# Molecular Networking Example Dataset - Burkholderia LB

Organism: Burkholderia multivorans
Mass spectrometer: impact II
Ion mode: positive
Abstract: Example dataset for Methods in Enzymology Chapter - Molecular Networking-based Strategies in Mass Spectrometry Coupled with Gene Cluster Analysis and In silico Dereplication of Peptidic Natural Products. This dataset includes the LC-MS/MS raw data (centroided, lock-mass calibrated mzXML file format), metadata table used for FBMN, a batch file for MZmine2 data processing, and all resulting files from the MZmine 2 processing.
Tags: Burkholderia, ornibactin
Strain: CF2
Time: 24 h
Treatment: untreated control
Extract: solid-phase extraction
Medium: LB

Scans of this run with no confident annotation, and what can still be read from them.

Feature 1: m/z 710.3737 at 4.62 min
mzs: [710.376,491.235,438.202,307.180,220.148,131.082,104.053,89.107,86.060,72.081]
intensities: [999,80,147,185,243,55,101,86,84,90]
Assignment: C29H56N7O11S+; most likely C29H55N7O11S as [M+H]+. No structure assigned.
Annotated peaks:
- 72.081 C4H10N+
- 86.060 C4H8NO+
- 89.107 C4H13N2+
- 104.053 C4H10NS+
- 131.082 C5H11N2O2+
- 220.148 C9H22N3OS+
- 438.202 C16H32N5O7S+
- 710.376 precursor

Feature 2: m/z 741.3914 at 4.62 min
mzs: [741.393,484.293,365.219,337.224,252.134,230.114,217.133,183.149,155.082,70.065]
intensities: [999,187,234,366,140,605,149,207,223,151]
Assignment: C36H53N8O9+; most likely C36H52N8O9 as [M+H]+. No structure assigned.
Annotated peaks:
- 70.065 C4H8N+
- 155.082 C7H11N2O2+
- 217.133 C13H17N2O+
- 252.134 C12H18N3O3+
- 741.393 precursor
Candidates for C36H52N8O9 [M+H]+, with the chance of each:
- CCC(C)C(NC(=O)C1CCCN1C(=O)CNC(=O)C1CCCN1C(=O)C(N)Cc1ccccc1)C(=O)N1CCCC1C(=O)NC(CC(N)=O)C(=O)O: 47%
- something else: 53%

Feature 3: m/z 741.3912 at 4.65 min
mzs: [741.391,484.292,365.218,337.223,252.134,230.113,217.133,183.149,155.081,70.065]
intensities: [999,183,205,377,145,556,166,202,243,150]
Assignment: C36H53N8O9+; most likely C36H52N8O9 as [M+H]+. No structure assigned.
Annotated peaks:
- 70.065 C4H8N+
- 155.081 C7H11N2O2+
- 217.133 C13H17N2O+
- 252.134 C12H18N3O3+
- 741.391 precursor
Candidates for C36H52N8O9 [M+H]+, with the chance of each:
- CCC(C)C(NC(=O)C1CCCN1C(=O)CNC(=O)C1CCCN1C(=O)C(N)Cc1ccccc1)C(=O)N1CCCC1C(=O)NC(CC(N)=O)C(=O)O: 47%
- something else: 53%

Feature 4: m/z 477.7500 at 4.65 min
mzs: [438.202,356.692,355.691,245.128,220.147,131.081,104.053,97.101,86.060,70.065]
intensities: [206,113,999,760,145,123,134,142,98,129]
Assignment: By mass alone: 97.101 C7H13+, 86.060 C4H8NO+, 70.065 C4H8N+.

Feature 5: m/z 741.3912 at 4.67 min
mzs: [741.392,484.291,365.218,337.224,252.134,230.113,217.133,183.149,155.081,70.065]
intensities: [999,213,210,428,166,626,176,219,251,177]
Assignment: C36H53N8O9+; most likely C36H52N8O9 as [M+H]+. No structure assigned.
Annotated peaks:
- 70.065 C4H8N+
- 155.081 C7H11N2O2+
- 217.133 C13H17N2O+
- 252.134 C12H18N3O3+
- 741.392 precursor
Candidates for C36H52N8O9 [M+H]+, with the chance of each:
- CCC(C)C(NC(=O)C1CCCN1C(=O)CNC(=O)C1CCCN1C(=O)C(N)Cc1ccccc1)C(=O)N1CCCC1C(=O)NC(CC(N)=O)C(=O)O: 47%
- something else: 53%

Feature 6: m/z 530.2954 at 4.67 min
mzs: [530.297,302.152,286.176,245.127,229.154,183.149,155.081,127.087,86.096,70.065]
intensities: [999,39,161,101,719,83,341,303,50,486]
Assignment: Tentatively CCC(C)C(NC(=O)C1CCCN1C(=O)CNC(=O)C1CCCN1C(=O)C(N)Cc1ccccc1)C(=O)O or a related isomer (C27H39N5O6, [M+H]+). Likely class: Polypeptides.
Annotated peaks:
- 70.065 C4H8N+
- 86.096 C5H12N+
- 127.087 C6H11N2O+
- 155.081 C7H11N2O2+
- 229.154 C11H21N2O3+
- 245.127 C14H17N2O2+
- 286.176 C13H24N3O4+
- 302.152 C16H20N3O3+
- 530.297 precursor
Candidates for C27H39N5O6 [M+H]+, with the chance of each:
- CCC(C)C(NC(=O)C1CCCN1C(=O)CNC(=O)C1CCCN1C(=O)C(N)Cc1ccccc1)C(=O)O: 40%
- CC(C)CC(NC(=O)C1CCCN1C(=O)CNC(=O)C1CCCN1C(=O)C(N)Cc1ccccc1)C(=O)O (in silico): 4%
- something else: 56%

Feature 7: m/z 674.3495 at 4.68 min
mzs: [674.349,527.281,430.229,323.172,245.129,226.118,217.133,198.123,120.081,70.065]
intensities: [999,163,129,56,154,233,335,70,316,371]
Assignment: [M+H]+ of C32H47N7O9; probably CC(C)C(NC(=O)C(CO)NC(=O)C(CCC(N)=O)NC(=O)C1CCCN1C(=O)C1CCCN1C(=O)C(N)Cc1ccccc1)C(=O)O or a near isomer. Likely class: Polypeptides.
Annotated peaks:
- 70.065 C4H8N+
- 120.081 C8H10N+
- 198.123 C9H16N3O2+
- 217.133 C13H17N2O+
- 226.118 C10H16N3O3+
- 245.129 C14H17N2O2+
- 674.349 precursor
Candidates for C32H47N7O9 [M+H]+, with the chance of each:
- CC(C)C(NC(=O)C(CO)NC(=O)C(CCC(N)=O)NC(=O)C1CCCN1C(=O)C1CCCN1C(=O)C(N)Cc1ccccc1)C(=O)O: 76%
- something else: 24%

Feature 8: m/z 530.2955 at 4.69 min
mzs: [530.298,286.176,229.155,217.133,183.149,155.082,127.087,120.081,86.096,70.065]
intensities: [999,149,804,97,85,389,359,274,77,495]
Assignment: Tentatively CCC(C)C(NC(=O)C1CCCN1C(=O)CNC(=O)C1CCCN1C(=O)C(N)Cc1ccccc1)C(=O)O or a related isomer (C27H39N5O6, [M+H]+). Likely class: Polypeptides.
Annotated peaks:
- 70.065 C4H8N+
- 86.096 C5H12N+
- 120.081 C8H10N+
- 127.087 C6H11N2O+
- 155.082 C7H11N2O2+
- 217.133 C13H17N2O+
- 229.155 C11H21N2O3+
- 286.176 C13H24N3O4+
- 530.298 precursor
Candidates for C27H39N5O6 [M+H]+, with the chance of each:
- CCC(C)C(NC(=O)C1CCCN1C(=O)CNC(=O)C1CCCN1C(=O)C(N)Cc1ccccc1)C(=O)O: 40%
- CC(C)CC(NC(=O)C1CCCN1C(=O)CNC(=O)C1CCCN1C(=O)C(N)Cc1ccccc1)C(=O)O (in silico): 4%
- something else: 56%

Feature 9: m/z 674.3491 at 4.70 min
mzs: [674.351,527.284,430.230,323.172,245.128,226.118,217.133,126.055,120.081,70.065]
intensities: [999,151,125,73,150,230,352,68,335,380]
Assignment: [M+H]+ of C32H47N7O9; probably CC(C)C(NC(=O)C(CO)NC(=O)C(CCC(N)=O)NC(=O)C1CCCN1C(=O)C1CCCN1C(=O)C(N)Cc1ccccc1)C(=O)O or a near isomer.
Annotated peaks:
- 70.065 C4H8N+
- 120.081 C8H10N+
- 126.055 C6H8NO2+
- 217.133 C13H17N2O+
- 226.118 C10H16N3O3+
- 245.128 C14H17N2O2+
- 674.351 precursor
Candidates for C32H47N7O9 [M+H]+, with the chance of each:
- CC(C)C(NC(=O)C(CO)NC(=O)C(CCC(N)=O)NC(=O)C1CCCN1C(=O)C1CCCN1C(=O)C(N)Cc1ccccc1)C(=O)O: 76%
- something else: 24%

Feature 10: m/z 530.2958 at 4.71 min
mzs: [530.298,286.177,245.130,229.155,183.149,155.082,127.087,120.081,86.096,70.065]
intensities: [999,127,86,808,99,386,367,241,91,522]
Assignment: Tentatively CCC(C)C(NC(=O)C1CCCN1C(=O)CNC(=O)C1CCCN1C(=O)C(N)Cc1ccccc1)C(=O)O or a related isomer (C27H39N5O6, [M+H]+). Likely class: Polypeptides.
Annotated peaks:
- 70.065 C4H8N+
- 86.096 C5H12N+
- 120.081 C8H10N+
- 127.087 C6H11N2O+
- 155.082 C7H11N2O2+
- 229.155 C11H21N2O3+
- 286.177 C13H24N3O4+
- 530.298 precursor
Candidates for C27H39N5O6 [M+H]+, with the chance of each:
- CCC(C)C(NC(=O)C1CCCN1C(=O)CNC(=O)C1CCCN1C(=O)C(N)Cc1ccccc1)C(=O)O: 40%
- CC(C)CC(NC(=O)C1CCCN1C(=O)CNC(=O)C1CCCN1C(=O)C(N)Cc1ccccc1)C(=O)O (in silico): 4%
- something else: 56%

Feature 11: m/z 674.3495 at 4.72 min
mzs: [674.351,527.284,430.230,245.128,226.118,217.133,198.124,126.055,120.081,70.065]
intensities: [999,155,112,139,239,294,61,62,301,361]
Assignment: [M+H]+ of C32H47N7O9; probably CC(C)C(NC(=O)C(CO)NC(=O)C(CCC(N)=O)NC(=O)C1CCCN1C(=O)C1CCCN1C(=O)C(N)Cc1ccccc1)C(=O)O or a near isomer.
Annotated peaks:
- 70.065 C4H8N+
- 120.081 C8H10N+
- 126.055 C6H8NO2+
- 198.124 C9H16N3O2+
- 217.133 C13H17N2O+
- 226.118 C10H16N3O3+
- 245.128 C14H17N2O2+
- 674.351 precursor
Candidates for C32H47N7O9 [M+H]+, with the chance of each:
- CC(C)C(NC(=O)C(CO)NC(=O)C(CCC(N)=O)NC(=O)C1CCCN1C(=O)C1CCCN1C(=O)C(N)Cc1ccccc1)C(=O)O: 76%
- something else: 24%

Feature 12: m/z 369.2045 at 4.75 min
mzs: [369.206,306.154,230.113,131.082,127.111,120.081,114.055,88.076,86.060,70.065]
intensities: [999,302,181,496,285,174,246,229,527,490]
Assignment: By mass alone: 120.081 C8H10N+, 88.076 C4H10NO+, 86.060 C4H8NO+, 70.065 C4H8N+. Often a marker: 120.081 (phenylalanine immonium), 70.065 (proline immonium); isomers are possible.

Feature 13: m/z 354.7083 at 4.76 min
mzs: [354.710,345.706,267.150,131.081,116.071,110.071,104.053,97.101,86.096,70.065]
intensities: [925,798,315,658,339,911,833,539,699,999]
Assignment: By mass alone: 116.071 C5H10NO2+, 97.101 C7H13+, 86.096 C5H12N+, 70.065 C4H8N+. Often a marker: 86.096 (leucine or isoleucine immonium), 70.065 (proline immonium); isomers are possible.

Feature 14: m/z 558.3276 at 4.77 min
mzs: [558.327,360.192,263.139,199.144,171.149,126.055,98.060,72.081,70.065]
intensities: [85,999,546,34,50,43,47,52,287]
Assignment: Tentatively CC(C)C(N)C(=O)NC(C(=O)N1CCCC1C(=O)N1CCCC1C(=O)NC(Cc1ccccc1)C(=O)O)C(C)C or a related isomer (C29H43N5O6, [M+H]+). Likely class: Polypeptides.
Annotated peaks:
- 70.065 C4H8N+
- 72.081 C4H10N+
- 98.060 C5H8NO+
- 126.055 C6H8NO2+
- 171.149 C9H19N2O+
- 263.139 C14H19N2O3+
- 360.192 C19H26N3O4+ loss of C10H18N2O2
Candidates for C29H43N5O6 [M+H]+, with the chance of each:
- CC(C)C(N)C(=O)NC(C(=O)N1CCCC1C(=O)N1CCCC1C(=O)NC(Cc1ccccc1)C(=O)O)C(C)C: 58%
- something else: 42%

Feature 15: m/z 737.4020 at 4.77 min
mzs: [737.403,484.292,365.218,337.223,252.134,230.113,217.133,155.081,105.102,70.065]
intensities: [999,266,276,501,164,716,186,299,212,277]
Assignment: By mass alone: 105.102 C4H13N2O+, 70.065 C4H8N+. Often a marker: 70.065 (proline immonium); isomers are possible.

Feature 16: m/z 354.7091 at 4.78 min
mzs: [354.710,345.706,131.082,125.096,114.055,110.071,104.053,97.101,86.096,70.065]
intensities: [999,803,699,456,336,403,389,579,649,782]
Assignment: By mass alone: 114.055 C5H8NO2+, 97.101 C7H13+, 86.096 C5H12N+, 70.065 C4H8N+. Often a marker: 86.096 (leucine or isoleucine immonium), 70.065 (proline immonium); isomers are possible.

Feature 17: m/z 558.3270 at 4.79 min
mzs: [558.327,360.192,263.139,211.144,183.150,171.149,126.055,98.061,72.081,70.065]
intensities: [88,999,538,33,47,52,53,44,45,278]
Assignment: [M+H]+ of C29H43N5O6; probably CC(C)C(N)C(=O)NC(C(=O)N1CCCC1C(=O)N1CCCC1C(=O)NC(Cc1ccccc1)C(=O)O)C(C)C or a near isomer. Likely class: Polypeptides.
Annotated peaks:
- 70.065 C4H8N+
- 72.081 C4H10N+
- 98.061 C5H8NO+
- 126.055 C6H8NO2+
- 171.149 C9H19N2O+
- 263.139 C14H19N2O3+
- 360.192 C19H26N3O4+ loss of C10H18N2O2
- 558.327 precursor
Candidates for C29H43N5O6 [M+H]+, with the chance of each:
- CC(C)C(N)C(=O)NC(C(=O)N1CCCC1C(=O)N1CCCC1C(=O)NC(Cc1ccccc1)C(=O)O)C(C)C: 78%
- something else: 22%

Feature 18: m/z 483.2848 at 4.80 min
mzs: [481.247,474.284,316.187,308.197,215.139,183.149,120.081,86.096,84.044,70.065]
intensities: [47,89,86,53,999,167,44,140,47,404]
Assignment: By mass alone: 86.096 C5H12N+, 70.065 C4H8N+. Often a marker: 70.065 (proline immonium); isomers are possible.

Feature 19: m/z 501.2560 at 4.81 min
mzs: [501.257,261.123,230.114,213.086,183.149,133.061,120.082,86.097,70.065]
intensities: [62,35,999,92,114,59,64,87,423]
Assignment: By mass alone: 86.097 C5H12N+, 70.065 C4H8N+. Often a marker: 70.065 (proline immonium); isomers are possible.

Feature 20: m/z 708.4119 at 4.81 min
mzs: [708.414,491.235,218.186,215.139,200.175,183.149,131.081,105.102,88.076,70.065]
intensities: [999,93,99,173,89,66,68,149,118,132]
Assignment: By mass alone: 105.102 C4H13N2O+, 88.076 C4H10NO+, 70.065 C4H8N+. Often a marker: 70.065 (proline immonium); isomers are possible.

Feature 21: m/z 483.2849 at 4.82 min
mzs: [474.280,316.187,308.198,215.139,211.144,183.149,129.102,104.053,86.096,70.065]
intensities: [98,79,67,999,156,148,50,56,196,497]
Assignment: By mass alone: 86.096 C5H12N+, 70.065 C4H8N+. Often a marker: 86.096 (leucine or isoleucine immonium), 70.065 (proline immonium); isomers are possible.

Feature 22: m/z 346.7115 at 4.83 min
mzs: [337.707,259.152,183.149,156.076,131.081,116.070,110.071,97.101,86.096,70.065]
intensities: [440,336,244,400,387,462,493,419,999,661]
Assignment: By mass alone: 116.070 C5H10NO2+, 97.101 C7H13+, 86.096 C5H12N+, 70.065 C4H8N+. Often a marker: 86.096 (leucine or isoleucine immonium), 70.065 (proline immonium); isomers are possible.

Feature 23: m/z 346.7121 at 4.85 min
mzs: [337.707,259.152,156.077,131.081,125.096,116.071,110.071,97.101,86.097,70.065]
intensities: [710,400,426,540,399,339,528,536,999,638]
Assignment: By mass alone: 116.071 C5H10NO2+, 97.101 C7H13+, 86.097 C5H12N+, 70.065 C4H8N+. Often a marker: 86.097 (leucine or isoleucine immonium), 70.065 (proline immonium); isomers are possible.

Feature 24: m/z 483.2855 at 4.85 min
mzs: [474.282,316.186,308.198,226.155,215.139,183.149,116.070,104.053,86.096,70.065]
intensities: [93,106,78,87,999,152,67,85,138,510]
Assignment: By mass alone: 116.070 C5H10NO2+, 86.096 C5H12N+, 70.065 C4H8N+. Often a marker: 70.065 (proline immonium); isomers are possible.

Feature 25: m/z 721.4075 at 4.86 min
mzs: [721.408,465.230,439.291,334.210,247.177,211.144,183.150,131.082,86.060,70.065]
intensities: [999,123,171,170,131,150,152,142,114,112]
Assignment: By mass alone: 86.060 C4H8NO+, 70.065 C4H8N+. Often a marker: 70.065 (proline immonium); isomers are possible.

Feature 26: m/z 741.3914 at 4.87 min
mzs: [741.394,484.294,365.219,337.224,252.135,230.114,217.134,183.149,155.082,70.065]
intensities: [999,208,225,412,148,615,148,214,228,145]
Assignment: C36H53N8O9+; most likely C36H52N8O9 as [M+H]+. No structure assigned.
Annotated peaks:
- 70.065 C4H8N+
- 155.082 C7H11N2O2+
- 217.134 C13H17N2O+
- 252.135 C12H18N3O3+
- 741.394 precursor
Candidates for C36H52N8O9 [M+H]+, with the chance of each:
- CCC(C)C(NC(=O)C1CCCN1C(=O)CNC(=O)C1CCCN1C(=O)C(N)Cc1ccccc1)C(=O)N1CCCC1C(=O)NC(CC(N)=O)C(=O)O: 47%
- something else: 53%

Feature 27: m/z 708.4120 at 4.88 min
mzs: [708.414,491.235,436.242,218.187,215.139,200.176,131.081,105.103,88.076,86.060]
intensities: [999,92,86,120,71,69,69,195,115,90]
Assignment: By mass alone: 105.103 C4H13N2O+, 88.076 C4H10NO+, 86.060 C4H8NO+.

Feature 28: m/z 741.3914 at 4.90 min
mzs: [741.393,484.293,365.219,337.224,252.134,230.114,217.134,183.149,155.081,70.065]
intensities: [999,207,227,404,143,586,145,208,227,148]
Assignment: C36H53N8O9+; most likely C36H52N8O9 as [M+H]+. No structure assigned.
Annotated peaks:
- 70.065 C4H8N+
- 155.081 C7H11N2O2+
- 217.134 C13H17N2O+
- 252.134 C12H18N3O3+
- 741.393 precursor
Candidates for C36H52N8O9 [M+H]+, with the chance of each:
- CCC(C)C(NC(=O)C1CCCN1C(=O)CNC(=O)C1CCCN1C(=O)C(N)Cc1ccccc1)C(=O)N1CCCC1C(=O)NC(CC(N)=O)C(=O)O: 47%
- something else: 53%

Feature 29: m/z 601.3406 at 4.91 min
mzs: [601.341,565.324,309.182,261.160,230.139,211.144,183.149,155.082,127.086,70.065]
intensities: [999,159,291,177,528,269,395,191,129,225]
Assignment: Precursor loses 2 H2O to 565.324. By mass alone: 70.065 C4H8N+. Often a marker: 70.065 (proline immonium); isomers are possible. Ranked ion formulas (unconfirmed): C28H49N4O10+ (100% of fragment height).

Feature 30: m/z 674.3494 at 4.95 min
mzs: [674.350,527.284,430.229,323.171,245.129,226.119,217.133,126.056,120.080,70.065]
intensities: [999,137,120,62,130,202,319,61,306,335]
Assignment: Tentatively CC(C)C(NC(=O)C(CO)NC(=O)C(CCC(N)=O)NC(=O)C1CCCN1C(=O)C1CCCN1C(=O)C(N)Cc1ccccc1)C(=O)O or a related isomer (C32H47N7O9, [M+H]+). Likely class: Polypeptides.
Annotated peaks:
- 70.065 C4H8N+
- 120.080 C8H10N+
- 126.056 C6H8NO2+
- 217.133 C13H17N2O+
- 226.119 C10H16N3O3+
- 245.129 C14H17N2O2+
- 674.350 precursor
Candidates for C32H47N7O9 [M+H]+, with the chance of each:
- CC(C)C(NC(=O)C(CO)NC(=O)C(CCC(N)=O)NC(=O)C1CCCN1C(=O)C1CCCN1C(=O)C(N)Cc1ccccc1)C(=O)O: 39%
- something else: 61%

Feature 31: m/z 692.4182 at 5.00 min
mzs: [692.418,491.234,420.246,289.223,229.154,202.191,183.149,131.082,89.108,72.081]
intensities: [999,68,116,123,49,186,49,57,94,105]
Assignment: By mass alone: 89.108 C4H13N2+, 72.081 C4H10N+.

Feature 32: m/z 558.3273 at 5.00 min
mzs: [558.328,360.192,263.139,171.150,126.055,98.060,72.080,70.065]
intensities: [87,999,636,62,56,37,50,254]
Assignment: [M+H]+ of C29H43N5O6; probably CC(C)C(N)C(=O)NC(C(=O)N1CCCC1C(=O)N1CCCC1C(=O)NC(Cc1ccccc1)C(=O)O)C(C)C or a near isomer.
Annotated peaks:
- 70.065 C4H8N+
- 72.080 C4H10N+
- 126.055 C6H8NO2+
- 171.150 C9H19N2O+
- 263.139 C14H19N2O3+
- 360.192 C19H26N3O4+ loss of C10H18N2O2
- 558.328 precursor
Candidates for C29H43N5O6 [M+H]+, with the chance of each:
- CC(C)C(N)C(=O)NC(C(=O)N1CCCC1C(=O)N1CCCC1C(=O)NC(Cc1ccccc1)C(=O)O)C(C)C: 78%
- something else: 22%

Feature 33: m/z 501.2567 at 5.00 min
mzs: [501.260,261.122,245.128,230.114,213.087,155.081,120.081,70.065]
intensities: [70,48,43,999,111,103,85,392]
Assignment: By mass alone: 120.081 C8H10N+, 70.065 C4H8N+. Often a marker: 70.065 (proline immonium); isomers are possible.

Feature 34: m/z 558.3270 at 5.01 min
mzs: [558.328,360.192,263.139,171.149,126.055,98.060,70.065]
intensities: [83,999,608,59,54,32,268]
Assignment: Tentatively CC(C)C(N)C(=O)NC(C(=O)N1CCCC1C(=O)N1CCCC1C(=O)NC(Cc1ccccc1)C(=O)O)C(C)C or a related isomer (C29H43N5O6, [M+H]+). Likely class: Polypeptides.
Annotated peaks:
- 70.065 C4H8N+
- 126.055 C6H8NO2+
- 171.149 C9H19N2O+
- 263.139 C14H19N2O3+
- 360.192 C19H26N3O4+ loss of C10H18N2O2
- 558.328 precursor
Candidates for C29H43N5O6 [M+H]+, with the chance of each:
- CC(C)C(N)C(=O)NC(C(=O)N1CCCC1C(=O)N1CCCC1C(=O)NC(Cc1ccccc1)C(=O)O)C(C)C: 57%
- something else: 43%
